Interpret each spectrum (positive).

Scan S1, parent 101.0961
55.0545 71 C4H7+
57.0701 7 C4H9+
59.0494 25 C3H7O+
59.9304 10
59.9988 7
72.9371 12
73.0648 28 C4H9O+
78.0091 5
83.0855 100 C6H11+
89.0022 5
90.9476 9
98.0073 11
99.0060 5
101.0961 13 C6H13O+ (precursor)
Interpretation: Likely formula C6H12O ([M+H]+, ion C6H13O+). Confidence 0.77. Observed at 19.0 min.

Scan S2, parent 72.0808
53.0388 2
55.0546 63 C4H7+
56.0497 2
57.0576 21
72.0808 100 C4H10N+ (precursor)
Interpretation: Likely formula C4H9N ([M+H]+, ion C4H10N+). Confidence 0.92. Observed at 19.0 min.
Chance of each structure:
  Pyrrolidine, C1CCNC1 as [M+H]+: 0.25
  1-amino-2-methylpropan-2-ol, CC(C)(O)CN as [M+H-H2O]+: 0.05
  not listed: 0.70

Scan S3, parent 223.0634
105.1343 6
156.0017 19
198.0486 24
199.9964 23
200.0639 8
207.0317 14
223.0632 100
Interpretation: Likely siloxane background ion. A better scan would help confirm this. Confidence 0.93. Observed at 19.0 min.

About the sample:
Species: Homo sapiens
Preparation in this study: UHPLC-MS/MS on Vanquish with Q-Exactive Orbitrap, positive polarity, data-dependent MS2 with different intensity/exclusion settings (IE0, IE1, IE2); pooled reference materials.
This injection: material: breast milk; method: LC-MS/MS positive, data-dependent MS2 setting IE0
Dataset: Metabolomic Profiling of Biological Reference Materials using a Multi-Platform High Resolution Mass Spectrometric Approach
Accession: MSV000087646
